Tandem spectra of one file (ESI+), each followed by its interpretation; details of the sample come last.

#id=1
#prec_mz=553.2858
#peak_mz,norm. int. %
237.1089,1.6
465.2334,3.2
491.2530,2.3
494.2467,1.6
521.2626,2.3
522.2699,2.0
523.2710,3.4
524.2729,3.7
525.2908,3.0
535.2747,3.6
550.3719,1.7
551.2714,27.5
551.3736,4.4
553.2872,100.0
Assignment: Mass differences fit H2O to 535.2747, CO to 525.2908, CH2O to 523.2710. Ranked ion formulas (unconfirmed): C26H41N4O9+, score 0.12. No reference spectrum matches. RT 7.5 min.

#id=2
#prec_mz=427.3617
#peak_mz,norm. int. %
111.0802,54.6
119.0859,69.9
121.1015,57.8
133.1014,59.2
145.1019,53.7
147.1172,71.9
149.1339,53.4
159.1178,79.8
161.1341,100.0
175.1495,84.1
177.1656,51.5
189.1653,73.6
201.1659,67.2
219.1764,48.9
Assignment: Fragments with one fitting formula: 149.1339 C11H17+, 121.1015 C9H13+. No confident formula. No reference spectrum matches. RT 6.6 min.

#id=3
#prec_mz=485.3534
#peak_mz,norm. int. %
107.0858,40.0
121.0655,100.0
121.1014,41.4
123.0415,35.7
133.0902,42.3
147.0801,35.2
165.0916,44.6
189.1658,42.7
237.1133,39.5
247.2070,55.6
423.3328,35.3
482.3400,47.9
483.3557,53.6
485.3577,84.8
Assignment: Fragments with one fitting formula: 121.1014 C9H13+, 107.0858 C8H11+. No confident formula. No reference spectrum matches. RT 7.1 min.

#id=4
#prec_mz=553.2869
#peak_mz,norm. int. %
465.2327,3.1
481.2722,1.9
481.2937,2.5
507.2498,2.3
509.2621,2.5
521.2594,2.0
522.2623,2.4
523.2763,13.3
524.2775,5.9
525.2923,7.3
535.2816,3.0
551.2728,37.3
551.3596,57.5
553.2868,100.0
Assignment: Mass differences fit CO to 525.2923, CH2O to 523.2763. No confident formula. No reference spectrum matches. RT 7.0 min.

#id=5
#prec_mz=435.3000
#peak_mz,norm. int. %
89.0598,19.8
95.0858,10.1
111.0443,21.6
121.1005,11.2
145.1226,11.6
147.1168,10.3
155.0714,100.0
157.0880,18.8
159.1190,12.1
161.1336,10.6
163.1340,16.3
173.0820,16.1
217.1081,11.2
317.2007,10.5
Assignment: Fragments with one fitting formula: 147.1168 C11H15+, 95.0858 C7H11+, 89.0598 C4H9O2+. No confident formula. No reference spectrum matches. RT 6.6 min.

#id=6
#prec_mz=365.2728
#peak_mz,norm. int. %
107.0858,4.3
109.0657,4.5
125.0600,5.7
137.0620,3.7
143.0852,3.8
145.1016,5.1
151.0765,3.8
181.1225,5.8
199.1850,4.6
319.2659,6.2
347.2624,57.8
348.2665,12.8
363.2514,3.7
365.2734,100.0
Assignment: Mass differences fit H2O to 347.2624, CH2O2 to 319.2659. Fragments with one fitting formula: 107.0858 C8H11+. No confident formula. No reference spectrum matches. RT 6.7 min.

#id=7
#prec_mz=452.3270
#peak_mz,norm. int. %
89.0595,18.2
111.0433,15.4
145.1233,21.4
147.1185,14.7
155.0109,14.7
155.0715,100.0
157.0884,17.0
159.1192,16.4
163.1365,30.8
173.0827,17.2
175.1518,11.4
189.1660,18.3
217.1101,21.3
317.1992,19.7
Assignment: Fragments with one fitting formula: 89.0595 C4H9O2+. No confident formula. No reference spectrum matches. RT 6.6 min.

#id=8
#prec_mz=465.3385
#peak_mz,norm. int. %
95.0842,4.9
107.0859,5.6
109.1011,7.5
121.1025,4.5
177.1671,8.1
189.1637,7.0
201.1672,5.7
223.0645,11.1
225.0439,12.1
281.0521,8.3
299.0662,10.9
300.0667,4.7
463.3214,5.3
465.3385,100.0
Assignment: Fragments with one fitting formula: 121.1025 C9H13+, 107.0859 C8H11+. No confident formula. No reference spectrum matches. RT 7.6 min.

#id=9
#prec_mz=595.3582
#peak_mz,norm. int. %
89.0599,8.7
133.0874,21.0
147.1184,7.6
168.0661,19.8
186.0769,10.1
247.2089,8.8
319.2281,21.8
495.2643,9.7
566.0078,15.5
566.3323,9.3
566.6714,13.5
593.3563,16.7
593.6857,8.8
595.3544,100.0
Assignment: Fragments with one fitting formula: 89.0599 C4H9O2+. No confident formula. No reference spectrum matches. RT 6.8 min.

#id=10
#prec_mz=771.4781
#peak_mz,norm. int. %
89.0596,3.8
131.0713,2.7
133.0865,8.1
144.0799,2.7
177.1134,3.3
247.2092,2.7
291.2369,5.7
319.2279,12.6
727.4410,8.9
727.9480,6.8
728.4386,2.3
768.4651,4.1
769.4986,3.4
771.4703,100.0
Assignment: Fragments with one fitting formula: 89.0596 C4H9O2+. No confident formula. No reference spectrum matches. RT 6.9 min.

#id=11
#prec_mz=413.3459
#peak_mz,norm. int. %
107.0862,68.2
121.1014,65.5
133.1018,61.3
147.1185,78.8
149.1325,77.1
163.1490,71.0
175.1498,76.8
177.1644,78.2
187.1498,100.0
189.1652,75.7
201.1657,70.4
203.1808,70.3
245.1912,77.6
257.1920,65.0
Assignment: Fragments with one fitting formula: 163.1490 C12H19+, 149.1325 C11H17+, 121.1014 C9H13+, 107.0862 C8H11+. No confident formula. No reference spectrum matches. RT 7.8 min.

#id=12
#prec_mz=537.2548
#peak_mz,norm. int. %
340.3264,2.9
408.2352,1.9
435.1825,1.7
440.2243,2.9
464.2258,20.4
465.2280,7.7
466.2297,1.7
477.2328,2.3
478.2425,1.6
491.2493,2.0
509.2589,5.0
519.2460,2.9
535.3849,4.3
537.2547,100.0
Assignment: Mass differences fit H2O to 519.2460, CO to 509.2589, C2H4O2 to 477.2328. Tentative composition C32H33N4O4+. This scan alone may not settle the call. RT 7.5 min.

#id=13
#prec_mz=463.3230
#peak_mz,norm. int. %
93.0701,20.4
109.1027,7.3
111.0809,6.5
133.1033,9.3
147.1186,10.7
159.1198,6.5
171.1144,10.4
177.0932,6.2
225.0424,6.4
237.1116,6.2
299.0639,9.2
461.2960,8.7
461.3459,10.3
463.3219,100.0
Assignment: Tentative composition C29H44NaO3+. Another ion of the same compound would help confirm this. RT 7.7 min.

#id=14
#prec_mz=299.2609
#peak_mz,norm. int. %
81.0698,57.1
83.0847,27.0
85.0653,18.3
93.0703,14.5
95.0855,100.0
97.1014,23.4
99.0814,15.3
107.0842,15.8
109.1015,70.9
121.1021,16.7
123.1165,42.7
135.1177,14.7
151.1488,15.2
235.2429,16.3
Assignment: Mass differences fit CH2O2 + H2O to 235.2429. Assigned ions: 109.1015 C8H13+, 95.0855 C7H11+. [M+H]+ of C18H34O3; best candidate, uncertain: 10-Oxooctadecanoic acid, CCCCCCCCC(=O)CCCCCCCCC(=O)O. RT 7.1 min.
Candidates for C18H34O3 [M+H]+, with the chance of each: 10-Oxooctadecanoic acid, CCCCCCCCC(=O)CCCCCCCCC(=O)O, p=0.63; not listed, p=0.37

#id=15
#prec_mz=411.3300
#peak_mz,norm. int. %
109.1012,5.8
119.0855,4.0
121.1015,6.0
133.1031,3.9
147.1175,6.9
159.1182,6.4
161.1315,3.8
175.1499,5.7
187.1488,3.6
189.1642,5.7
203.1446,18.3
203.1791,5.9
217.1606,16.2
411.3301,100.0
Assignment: Fragments with one fitting formula: 121.1015 C9H13+. No confident formula. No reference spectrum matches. RT 7.4 min.

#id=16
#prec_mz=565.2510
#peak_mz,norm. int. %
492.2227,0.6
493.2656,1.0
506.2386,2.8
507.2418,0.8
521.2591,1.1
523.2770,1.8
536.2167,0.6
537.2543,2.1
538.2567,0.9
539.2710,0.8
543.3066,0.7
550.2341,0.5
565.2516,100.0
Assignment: Mass differences fit CO to 537.2543, CO2 to 521.2591. No confident formula. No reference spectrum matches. RT 6.9 min.

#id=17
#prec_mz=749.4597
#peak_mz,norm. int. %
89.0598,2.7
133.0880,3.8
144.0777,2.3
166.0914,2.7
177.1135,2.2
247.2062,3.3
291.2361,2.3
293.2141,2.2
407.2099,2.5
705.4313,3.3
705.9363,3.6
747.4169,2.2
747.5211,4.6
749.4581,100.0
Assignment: Tentative composition C34H69O17+. This scan alone may not settle the call. RT 6.9 min.

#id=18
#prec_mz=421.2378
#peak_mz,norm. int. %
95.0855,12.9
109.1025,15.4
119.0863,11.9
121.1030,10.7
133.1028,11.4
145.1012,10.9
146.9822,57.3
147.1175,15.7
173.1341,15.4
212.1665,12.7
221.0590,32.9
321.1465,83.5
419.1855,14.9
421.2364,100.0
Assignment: Fragments with one fitting formula: 109.1025 C8H13+. No confident formula. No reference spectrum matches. RT 6.7 min.

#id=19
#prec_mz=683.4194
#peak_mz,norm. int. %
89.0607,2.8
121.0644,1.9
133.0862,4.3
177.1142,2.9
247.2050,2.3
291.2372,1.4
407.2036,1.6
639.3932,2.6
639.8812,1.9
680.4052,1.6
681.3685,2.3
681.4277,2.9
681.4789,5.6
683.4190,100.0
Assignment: Fragments with one fitting formula: 89.0607 C4H9O2+. No confident formula. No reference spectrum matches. RT 6.9 min.

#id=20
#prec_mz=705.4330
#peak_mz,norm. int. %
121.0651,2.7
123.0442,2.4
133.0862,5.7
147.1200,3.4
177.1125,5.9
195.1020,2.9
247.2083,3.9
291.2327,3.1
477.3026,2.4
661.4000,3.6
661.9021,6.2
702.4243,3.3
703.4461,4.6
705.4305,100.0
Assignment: Tentative composition C32H65O16+. This scan alone may not settle the call. RT 6.9 min.

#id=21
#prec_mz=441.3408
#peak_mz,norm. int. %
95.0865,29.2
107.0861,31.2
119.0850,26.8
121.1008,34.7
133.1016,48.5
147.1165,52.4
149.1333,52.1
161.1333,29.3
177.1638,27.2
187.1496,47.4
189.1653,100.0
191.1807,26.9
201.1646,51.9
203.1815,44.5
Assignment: Tentative composition C29H45O3+. This scan alone may not settle the call. RT 7.8 min.

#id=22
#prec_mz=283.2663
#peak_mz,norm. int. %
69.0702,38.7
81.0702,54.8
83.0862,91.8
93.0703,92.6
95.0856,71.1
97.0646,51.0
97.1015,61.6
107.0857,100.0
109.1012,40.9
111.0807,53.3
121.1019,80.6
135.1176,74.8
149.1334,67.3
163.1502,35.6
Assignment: Main product ions: 121.1019 C9H13+, 107.0857 C8H11+, 93.0703 C7H9+, 83.0862 C6H11+. C18H35O2+; most likely C18H34O2 as [M+H]+. No structure assigned. RT 7.0 min.

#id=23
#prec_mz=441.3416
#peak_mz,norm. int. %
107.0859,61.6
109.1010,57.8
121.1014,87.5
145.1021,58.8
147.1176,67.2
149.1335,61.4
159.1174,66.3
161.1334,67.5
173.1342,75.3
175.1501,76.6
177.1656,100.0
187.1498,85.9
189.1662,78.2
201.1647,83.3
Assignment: Fragment formulas: 201.1647 C15H21+, 161.1334 C12H17+, 121.1014 C9H13+. Composition C29H45O3+; not identified further. RT 6.7 min.

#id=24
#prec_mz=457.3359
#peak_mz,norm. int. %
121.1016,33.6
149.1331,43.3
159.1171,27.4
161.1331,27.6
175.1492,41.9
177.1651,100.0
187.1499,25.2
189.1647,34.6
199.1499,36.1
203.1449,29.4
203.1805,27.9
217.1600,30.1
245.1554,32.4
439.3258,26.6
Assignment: Mass differences fit H2O to 439.3258. Fragment formulas: 177.1651 C13H21+, 175.1492 C13H19+, 149.1331 C11H17+. C29H45O4+; most likely C29H44O4 as [M+H]+. No structure assigned. RT 7.1 min.

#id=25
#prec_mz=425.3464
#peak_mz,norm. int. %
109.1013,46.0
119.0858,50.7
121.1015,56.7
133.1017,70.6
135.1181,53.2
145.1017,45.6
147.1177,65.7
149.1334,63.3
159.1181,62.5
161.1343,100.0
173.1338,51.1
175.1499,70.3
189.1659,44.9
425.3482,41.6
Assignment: Fragments with one fitting formula: 149.1334 C11H17+, 135.1181 C10H15+, 121.1015 C9H13+, 109.1013 C8H13+. No confident formula. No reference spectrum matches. RT 6.6 min.

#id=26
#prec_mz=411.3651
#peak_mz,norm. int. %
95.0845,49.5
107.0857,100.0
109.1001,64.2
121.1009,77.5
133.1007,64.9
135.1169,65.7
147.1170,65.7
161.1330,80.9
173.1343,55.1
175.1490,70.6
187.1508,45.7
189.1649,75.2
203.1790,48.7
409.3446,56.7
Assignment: Fragments with one fitting formula: 135.1169 C10H15+, 107.0857 C8H11+. Ranked ion formulas (unconfirmed): C29H47O+, score 0.17; C26H51OS+, score 0.10. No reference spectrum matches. RT 7.6 min.

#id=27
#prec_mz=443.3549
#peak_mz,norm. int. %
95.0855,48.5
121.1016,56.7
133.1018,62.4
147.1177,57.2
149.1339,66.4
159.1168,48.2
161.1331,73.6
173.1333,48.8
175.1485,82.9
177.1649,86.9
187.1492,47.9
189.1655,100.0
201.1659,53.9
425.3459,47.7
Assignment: Mass differences fit H2O to 425.3459. C29H47O3+; most likely C29H46O3 as [M+H]+. No structure assigned. This scan alone may not settle the call. RT 7.1 min.

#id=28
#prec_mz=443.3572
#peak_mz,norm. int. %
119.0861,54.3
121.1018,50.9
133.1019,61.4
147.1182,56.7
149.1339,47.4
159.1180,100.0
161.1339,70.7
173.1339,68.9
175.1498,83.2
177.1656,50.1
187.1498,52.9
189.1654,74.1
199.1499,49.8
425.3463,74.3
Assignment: Mass differences fit H2O to 425.3463. Fragments with one fitting formula: 149.1339 C11H17+, 121.1018 C9H13+. No confident formula. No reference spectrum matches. RT 6.6 min.

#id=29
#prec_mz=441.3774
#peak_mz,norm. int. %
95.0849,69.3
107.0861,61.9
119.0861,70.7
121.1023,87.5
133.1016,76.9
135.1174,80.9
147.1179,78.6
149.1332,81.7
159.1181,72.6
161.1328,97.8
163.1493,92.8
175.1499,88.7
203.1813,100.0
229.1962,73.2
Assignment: Main product ions: 163.1493 C12H19+, 161.1328 C12H17+. Composition C30H49O2+; not identified further. RT 7.2 min.

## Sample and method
Organism or sample type: Ceratotherium simum simum
Instrument: maXis
Preparation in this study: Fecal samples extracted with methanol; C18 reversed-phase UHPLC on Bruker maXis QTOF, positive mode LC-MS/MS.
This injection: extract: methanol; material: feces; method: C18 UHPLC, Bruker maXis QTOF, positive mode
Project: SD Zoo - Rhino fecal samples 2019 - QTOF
Tags: rhino, transition, fecal metabolome
